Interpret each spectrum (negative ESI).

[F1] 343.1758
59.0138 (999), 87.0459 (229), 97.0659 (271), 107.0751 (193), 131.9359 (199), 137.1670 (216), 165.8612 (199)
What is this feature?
Tentative composition C17H27O7-. The spectrum may be mixed. Observed at 11.3 min. Collision energy 30.
Fragment ions: 97.0659 C6H9O- | 87.0459 C4H7O2- | 59.0138 C2H3O2-

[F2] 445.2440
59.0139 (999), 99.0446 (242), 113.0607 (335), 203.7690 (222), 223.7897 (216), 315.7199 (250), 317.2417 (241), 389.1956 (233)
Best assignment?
Tentative composition C22H37O9-. This scan alone may not settle the call. The spectrum may be mixed. Observed at 11.3 min. Collision energy 30.
Fragment ions: 113.0607 C6H9O2- | 99.0446 C5H7O2- | 59.0139 C2H3O2-

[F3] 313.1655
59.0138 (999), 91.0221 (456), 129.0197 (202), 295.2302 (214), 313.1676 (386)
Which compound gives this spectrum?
Tentative composition C16H25O6-. The spectrum may be mixed. Observed at 11.3 min. Collision energy 30.
Fragment ions: 313.1676 precursor | 129.0197 C5H5O4- | 59.0138 C2H3O2-

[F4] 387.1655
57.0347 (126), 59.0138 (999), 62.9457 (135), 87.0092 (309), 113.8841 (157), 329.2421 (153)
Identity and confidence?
Tentative composition C18H27O9-. The spectrum may be mixed. Observed at 11.3 min. Collision energy 30.
Fragment ions: 87.0092 C3H3O3- | 59.0138 C2H3O2- | 57.0347 C3H5O-

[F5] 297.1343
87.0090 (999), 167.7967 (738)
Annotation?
Tentative composition C15H21O6-. This ion alone may not settle the call. The spectrum may be mixed. Observed at 11.3 min. Collision energy 30.
Fragment ions: 87.0090 C3H3O3-

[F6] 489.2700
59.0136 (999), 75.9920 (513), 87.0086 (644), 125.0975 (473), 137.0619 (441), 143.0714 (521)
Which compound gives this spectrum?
Tentative composition C24H41O10-. This ion alone may not settle the call. The spectrum may be mixed. Observed at 11.3 min. Collision energy 30.
Fragment ions: 143.0714 C7H11O3- | 125.0975 C8H13O- | 87.0086 C3H3O3- | 59.0136 C2H3O2-

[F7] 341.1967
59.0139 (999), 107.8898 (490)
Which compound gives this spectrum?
The ion is C18H29O6-. This scan alone may not settle the call. The spectrum may be mixed. Observed at 11.3 min. Collision energy 30.
Fragment ions: 59.0139 C2H3O2-

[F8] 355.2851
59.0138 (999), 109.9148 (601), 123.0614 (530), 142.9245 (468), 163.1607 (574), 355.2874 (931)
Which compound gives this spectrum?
The ion is C21H39O4-. Much of the strong signal is not assigned to this ion. The spectrum may be mixed. Observed at 11.3 min. Collision energy 30.

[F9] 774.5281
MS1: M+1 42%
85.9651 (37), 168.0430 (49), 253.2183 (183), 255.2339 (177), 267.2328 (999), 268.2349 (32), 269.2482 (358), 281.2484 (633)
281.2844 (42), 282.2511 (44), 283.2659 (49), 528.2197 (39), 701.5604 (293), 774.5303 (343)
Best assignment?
Likely formula C41H78NO10P ([M-H]-, ion C41H77NO10P-). Class: Glycerophospholipids. Observed at 11.3 min. Collision energy 30.
Fragment ions: 774.5303 precursor | 281.2844 C19H37O- | 281.2484 C18H33O2- | 269.2482 C17H33O2- | 267.2328 C17H31O2- | 255.2339 C16H31O2- | 168.0430 C4H11NO4P-

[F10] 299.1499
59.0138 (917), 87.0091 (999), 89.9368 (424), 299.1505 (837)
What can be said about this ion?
Tentative composition C15H23O6-. The spectrum may be mixed. Observed at 11.3 min. Collision energy 30.
Fragment ions: 299.1505 precursor | 87.0091 C3H3O3- | 59.0138 C2H3O2-

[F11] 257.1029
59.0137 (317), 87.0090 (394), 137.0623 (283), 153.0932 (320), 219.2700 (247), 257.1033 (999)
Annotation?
Tentative composition C12H17O6-. The spectrum may be mixed. Observed at 11.3 min. Collision energy 30.

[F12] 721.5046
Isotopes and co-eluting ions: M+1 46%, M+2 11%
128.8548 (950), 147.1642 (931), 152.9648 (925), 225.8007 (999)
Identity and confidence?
Tentative composition C45H69O7-. This scan alone may not settle the call. Much of the strong signal is not assigned to this ion. Observed at 11.3 min. Collision energy 30.

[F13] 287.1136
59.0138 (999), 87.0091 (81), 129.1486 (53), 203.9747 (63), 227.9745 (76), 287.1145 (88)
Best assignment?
Tentative composition C13H19O7-. The spectrum may be mixed. Observed at 11.3 min. Collision energy 30.
Fragment ions: 287.1145 precursor | 87.0091 C3H3O3- | 59.0138 C2H3O2-

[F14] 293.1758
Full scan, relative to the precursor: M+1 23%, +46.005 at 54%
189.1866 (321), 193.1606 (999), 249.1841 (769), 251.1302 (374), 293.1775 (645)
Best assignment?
Likely formula C17H26O4 ([M-H]-, ion C17H25O4-). Observed at 11.3 min. Collision energy 30.

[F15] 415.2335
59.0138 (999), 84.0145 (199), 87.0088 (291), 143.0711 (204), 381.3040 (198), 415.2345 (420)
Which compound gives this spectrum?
Tentative composition C21H35O8-. The spectrum may be mixed. Observed at 11.3 min. Collision energy 30.
Fragment ions: 415.2345 precursor | 143.0711 C7H11O3- | 87.0088 C3H3O3- | 59.0138 C2H3O2-

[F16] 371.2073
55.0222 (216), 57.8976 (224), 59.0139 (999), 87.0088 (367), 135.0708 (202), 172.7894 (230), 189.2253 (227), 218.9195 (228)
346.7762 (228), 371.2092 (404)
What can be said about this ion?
Tentative composition C19H31O7-. The spectrum may be mixed. Observed at 11.3 min. Collision energy 30.

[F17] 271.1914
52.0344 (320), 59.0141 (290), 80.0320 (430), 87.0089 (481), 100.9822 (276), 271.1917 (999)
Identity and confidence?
Tentative composition C15H27O4-. The spectrum may be mixed. Observed at 11.3 min. Collision energy 30.

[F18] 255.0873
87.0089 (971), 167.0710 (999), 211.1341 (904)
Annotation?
Tentative composition C12H15O6-. The spectrum may be mixed. Observed at 11.3 min. Collision energy 30.
Fragment ions: 167.0710 C9H11O3- (loss of C3H4O3) | 87.0089 C3H3O3-

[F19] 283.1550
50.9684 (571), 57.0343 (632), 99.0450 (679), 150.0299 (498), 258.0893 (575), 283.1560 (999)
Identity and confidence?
Tentative composition C15H23O5-. The spectrum may be mixed. Observed at 11.3 min. Collision energy 30.

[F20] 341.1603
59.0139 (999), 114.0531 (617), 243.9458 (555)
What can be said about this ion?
The ion is C17H25O7-. This scan alone may not settle the call. The spectrum may be mixed. Observed at 11.3 min. Collision energy 30.

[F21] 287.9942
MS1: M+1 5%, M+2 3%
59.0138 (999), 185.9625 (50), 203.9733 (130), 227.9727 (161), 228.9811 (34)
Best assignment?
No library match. Tentative formulas, best first: C8H8N3O5P2- (73% of fragment height). Top candidate: [M-H]- of C8H9N3O5P2. If C8H8N3O5P2-: peaks explained: 227.9727 C6H4N3O3P2-, 203.9733 C4H4N3O3P2-, 59.0138 C2H3O2-. Mass differences fit C2H4O2 to 227.9727. Observed at 11.3 min. Collision energy 30.

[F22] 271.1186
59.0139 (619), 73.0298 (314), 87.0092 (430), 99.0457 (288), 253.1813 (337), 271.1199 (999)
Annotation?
Tentative composition C13H19O6-. The spectrum may be mixed. Observed at 11.3 min. Collision energy 30.
Fragment ions: 271.1199 precursor | 99.0457 C5H7O2- | 87.0092 C3H3O3- | 73.0298 C3H5O2- | 59.0139 C2H3O2-

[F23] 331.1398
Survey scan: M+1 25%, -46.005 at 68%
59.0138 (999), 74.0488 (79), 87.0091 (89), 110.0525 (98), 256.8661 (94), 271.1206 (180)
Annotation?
Tentative composition C15H23O8-. Observed at 11.3 min. Collision energy 30.
Fragment ions: 87.0091 C3H3O3- | 59.0138 C2H3O2-

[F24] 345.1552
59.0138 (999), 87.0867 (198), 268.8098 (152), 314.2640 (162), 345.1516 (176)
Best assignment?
Tentative composition C16H25O8-. The spectrum may be mixed. Observed at 11.3 min. Collision energy 30.
Fragment ions: 345.1516 precursor | 59.0138 C2H3O2-

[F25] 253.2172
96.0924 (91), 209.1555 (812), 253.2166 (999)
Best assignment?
Likely formula C16H30O2 ([M-H]-, ion C16H29O2-). This scan alone may not settle the call. The spectrum may be mixed. Observed at 11.3 min. Collision energy 30.
Fragment ions: 253.2166 precursor | 209.1555 C13H21O2- (loss of C3H8)

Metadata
Source: Caenorhabditis elegans
MS platform: Thermo Orbitrap ID-X Tribrid
Preparation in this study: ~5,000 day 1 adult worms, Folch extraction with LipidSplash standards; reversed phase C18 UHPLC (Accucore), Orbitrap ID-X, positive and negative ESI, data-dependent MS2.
Sample: medium: NGM plates with OP50, 51 mM NaCl; material: whole worms (day 1 adults); time: day 1 adult; method: negative mode lipidomics, C18; genotype: osm-8(dr170) ptr-23(dr180) double mutant
Data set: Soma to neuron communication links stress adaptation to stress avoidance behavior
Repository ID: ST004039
